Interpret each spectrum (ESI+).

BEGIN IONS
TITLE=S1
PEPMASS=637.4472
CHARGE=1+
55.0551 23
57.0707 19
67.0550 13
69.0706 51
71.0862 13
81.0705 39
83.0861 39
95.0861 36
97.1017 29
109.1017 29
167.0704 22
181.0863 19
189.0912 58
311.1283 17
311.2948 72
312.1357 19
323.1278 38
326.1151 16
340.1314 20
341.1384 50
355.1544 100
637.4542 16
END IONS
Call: Small ions: 109.1017 C8H13+, 97.1017 C7H13+, 95.0861 C7H11+, 83.0861 C6H11+, 81.0705 C6H9+, 71.0862 C5H11+, 69.0706 C5H9+. No confident formula. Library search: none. Observed at 8.5 min.

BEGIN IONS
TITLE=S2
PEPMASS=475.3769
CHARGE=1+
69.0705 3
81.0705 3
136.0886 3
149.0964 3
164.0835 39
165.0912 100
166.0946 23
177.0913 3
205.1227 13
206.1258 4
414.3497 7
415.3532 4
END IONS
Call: No confident formula. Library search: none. Observed at 8.5 min.

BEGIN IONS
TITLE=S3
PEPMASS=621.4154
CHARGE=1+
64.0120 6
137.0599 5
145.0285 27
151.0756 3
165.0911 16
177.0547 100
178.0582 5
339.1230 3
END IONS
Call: No confident formula. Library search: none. Observed at 8.6 min.

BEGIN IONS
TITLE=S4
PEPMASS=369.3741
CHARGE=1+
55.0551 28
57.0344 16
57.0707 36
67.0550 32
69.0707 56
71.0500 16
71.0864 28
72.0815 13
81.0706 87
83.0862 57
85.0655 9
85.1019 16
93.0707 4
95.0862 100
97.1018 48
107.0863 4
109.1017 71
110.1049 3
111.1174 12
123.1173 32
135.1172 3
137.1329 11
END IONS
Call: Small ions: 137.1329 C10H17+, 123.1173 C9H15+, 111.1174 C8H15+, 109.1017 C8H13+, 97.1018 C7H13+, 95.0862 C7H11+, 85.1019 C6H13+, 85.0655 C5H9O+, 83.0862 C6H11+, 81.0706 C6H9+, 72.0815 C4H10N+. No confident formula. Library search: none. Observed at 8.5 min.

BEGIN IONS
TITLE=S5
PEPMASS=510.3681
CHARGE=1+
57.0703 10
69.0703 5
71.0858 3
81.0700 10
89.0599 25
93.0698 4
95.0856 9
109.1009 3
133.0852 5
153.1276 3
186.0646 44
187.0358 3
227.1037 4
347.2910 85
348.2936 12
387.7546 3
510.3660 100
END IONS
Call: Small ions: 95.0856 C7H11+, 89.0599 C4H9O2+, 81.0700 C6H9+, 69.0703 C5H9+, 57.0703 C4H9+. Often a marker: 89.0599 (polyethylene glycol unit); isomers are possible. No confident formula. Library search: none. Observed at 8.7 min.

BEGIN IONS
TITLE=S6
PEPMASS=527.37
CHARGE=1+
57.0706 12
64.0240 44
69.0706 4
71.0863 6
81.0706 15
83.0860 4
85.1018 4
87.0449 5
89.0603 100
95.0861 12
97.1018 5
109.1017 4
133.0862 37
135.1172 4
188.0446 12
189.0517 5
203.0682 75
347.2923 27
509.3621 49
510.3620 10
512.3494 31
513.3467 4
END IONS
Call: Small ions: 95.0861 C7H11+, 89.0603 C4H9O2+, 81.0706 C6H9+, 57.0706 C4H9+. Often a marker: 89.0603 (polyethylene glycol unit); isomers are possible. No confident formula. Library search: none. Observed at 8.7 min.

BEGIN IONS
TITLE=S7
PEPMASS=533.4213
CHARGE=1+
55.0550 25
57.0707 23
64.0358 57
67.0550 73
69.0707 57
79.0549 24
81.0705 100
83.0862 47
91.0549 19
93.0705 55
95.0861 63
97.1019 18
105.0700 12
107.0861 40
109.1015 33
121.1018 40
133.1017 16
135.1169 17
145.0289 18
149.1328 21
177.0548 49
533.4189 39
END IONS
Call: Small ions: 149.1328 C11H17+, 109.1015 C8H13+, 107.0861 C8H11+, 105.0700 C8H9+, 97.1019 C7H13+, 95.0861 C7H11+, 93.0705 C7H9+, 91.0549 C7H7+, 83.0862 C6H11+, 81.0705 C6H9+, 79.0549 C6H7+, 67.0550 C5H7+. Often a marker: 91.0549 (benzyl or tropylium); isomers are possible. No confident formula. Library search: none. Observed at 8.4 min.

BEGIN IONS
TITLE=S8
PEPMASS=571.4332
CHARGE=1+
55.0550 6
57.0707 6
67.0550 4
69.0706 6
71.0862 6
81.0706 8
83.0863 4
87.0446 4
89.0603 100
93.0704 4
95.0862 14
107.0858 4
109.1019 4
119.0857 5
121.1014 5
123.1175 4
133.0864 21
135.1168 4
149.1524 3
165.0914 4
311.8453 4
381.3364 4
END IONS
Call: Small ions: 95.0862 C7H11+, 89.0603 C4H9O2+, 81.0706 C6H9+, 71.0862 C5H11+, 69.0706 C5H9+, 55.0550 C4H7+. Often a marker: 89.0603 (polyethylene glycol unit); isomers are possible. No confident formula. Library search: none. Observed at 8.6 min.

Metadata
Organism: Euphorbiaceae
MS platform: Q-Exactive Plus
Preparation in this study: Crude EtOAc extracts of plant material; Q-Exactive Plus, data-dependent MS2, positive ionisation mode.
Extract: ethyl acetate
Method: Q-Exactive Plus, ddMS2, positive mode
Setting: New Caledonia
Material: plant crude extract
Study: New Caledonian Euphorbiaceae part1
Repository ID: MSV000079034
